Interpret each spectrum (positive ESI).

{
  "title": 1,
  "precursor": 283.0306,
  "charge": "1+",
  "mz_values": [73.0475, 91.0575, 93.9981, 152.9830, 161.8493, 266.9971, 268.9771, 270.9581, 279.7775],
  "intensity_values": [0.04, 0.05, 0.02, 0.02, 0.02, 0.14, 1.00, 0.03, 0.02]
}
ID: Reads as inorganic or metal-containing ion. It comes off at 1.0 min.

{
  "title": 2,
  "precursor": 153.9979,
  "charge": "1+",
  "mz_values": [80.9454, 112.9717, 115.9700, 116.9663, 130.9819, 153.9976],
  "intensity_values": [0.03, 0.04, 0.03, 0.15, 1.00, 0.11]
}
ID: Reads as inorganic or metal-containing ion. It comes off at 0.9 min.

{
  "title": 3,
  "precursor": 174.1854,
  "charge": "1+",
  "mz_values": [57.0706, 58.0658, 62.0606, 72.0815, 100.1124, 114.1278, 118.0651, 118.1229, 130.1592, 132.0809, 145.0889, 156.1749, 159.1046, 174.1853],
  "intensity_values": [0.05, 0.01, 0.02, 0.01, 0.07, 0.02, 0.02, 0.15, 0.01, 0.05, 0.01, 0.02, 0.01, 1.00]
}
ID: [M+H]+ of C10H23NO, probably 2-(dibutylamino)ethanol, CCCCN(CCO)CCCC. Class: Organonitrogen compounds. It comes off at 1.0 min.
Possible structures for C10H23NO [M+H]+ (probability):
- 0.81 2-(dibutylamino)ethanol, CCCCN(CCO)CCCC
- 0.19 other
Annotated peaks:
- 57.0706: C4H9+ (piece *CCCC)
- 58.0658: C3H8N+ (C7H16O lost)
- 62.0606: C2H8NO+ (C8H16 lost)
- 72.0815: C4H10N+ (C6H14O lost)
- 100.1124: C6H14N+ (C4H10O lost)
- 114.1278: C7H16N+ (C3H8O lost)
- 118.1229: C6H16NO+ (piece *N(CCO)CCCC)
- 130.1592: C8H20N+ (C2H4O lost)
- 156.1749: C10H22N+ (H2O lost)
- 174.1853: C10H24NO+ (precursor)

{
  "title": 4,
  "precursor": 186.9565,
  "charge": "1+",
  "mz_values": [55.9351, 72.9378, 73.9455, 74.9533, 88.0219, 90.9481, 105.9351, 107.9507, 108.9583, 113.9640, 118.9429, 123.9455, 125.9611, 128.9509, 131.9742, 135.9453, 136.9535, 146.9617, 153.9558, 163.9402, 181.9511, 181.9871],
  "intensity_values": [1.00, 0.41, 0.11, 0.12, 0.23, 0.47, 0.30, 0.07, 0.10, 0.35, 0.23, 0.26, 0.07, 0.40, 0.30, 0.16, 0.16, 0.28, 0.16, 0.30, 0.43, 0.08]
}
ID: Reads as inorganic or metal-containing ion. It comes off at 0.9 min.

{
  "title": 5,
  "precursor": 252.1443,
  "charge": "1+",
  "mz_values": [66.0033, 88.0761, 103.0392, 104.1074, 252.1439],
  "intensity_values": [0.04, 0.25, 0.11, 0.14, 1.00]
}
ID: Best ion formula, uncertain: C10H22NO6+. Class: Carboxylic acids and derivatives. It comes off at 0.9 min.
Annotated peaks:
- 88.0761: C4H10NO+ (C6H12O5 lost)
- 103.0392: C4H7O3+ (C6H15NO3 lost)
- 104.1074: C5H14NO+ (C5H8O5 lost)
- 252.1439: C10H22NO6+ (precursor)

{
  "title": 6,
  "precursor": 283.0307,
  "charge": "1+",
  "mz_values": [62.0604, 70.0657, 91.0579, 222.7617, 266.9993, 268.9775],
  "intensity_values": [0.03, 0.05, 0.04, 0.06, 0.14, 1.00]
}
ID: Reads as inorganic or metal-containing ion. It comes off at 0.9 min.

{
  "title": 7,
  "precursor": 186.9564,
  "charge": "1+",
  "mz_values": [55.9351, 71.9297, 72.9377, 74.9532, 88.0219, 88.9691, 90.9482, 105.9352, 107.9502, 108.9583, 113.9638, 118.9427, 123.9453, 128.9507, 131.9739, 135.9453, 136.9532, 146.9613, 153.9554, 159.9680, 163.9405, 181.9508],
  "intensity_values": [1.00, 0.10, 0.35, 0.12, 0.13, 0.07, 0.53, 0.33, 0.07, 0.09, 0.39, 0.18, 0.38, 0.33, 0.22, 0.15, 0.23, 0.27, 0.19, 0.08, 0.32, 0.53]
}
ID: Reads as inorganic or metal-containing ion. It comes off at 1.0 min.

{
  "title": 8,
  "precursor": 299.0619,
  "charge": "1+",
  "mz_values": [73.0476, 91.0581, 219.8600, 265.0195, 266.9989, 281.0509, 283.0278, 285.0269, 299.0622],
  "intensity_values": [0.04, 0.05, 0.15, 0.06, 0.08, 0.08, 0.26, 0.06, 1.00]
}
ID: Reads as metal adduct ion. It comes off at 1.0 min.

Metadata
Source given for the study: environmental samples
Instrument: Q Exactive HF
Preparation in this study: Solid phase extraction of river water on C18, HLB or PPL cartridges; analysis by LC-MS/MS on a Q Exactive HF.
Sample: extract: PPL solid phase extraction; material: river water dissolved organic matter
Title: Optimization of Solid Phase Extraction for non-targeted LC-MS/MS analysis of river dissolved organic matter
Tags: DOM, River, Non-targeted metabolomics, SPE, LC-MS/MS
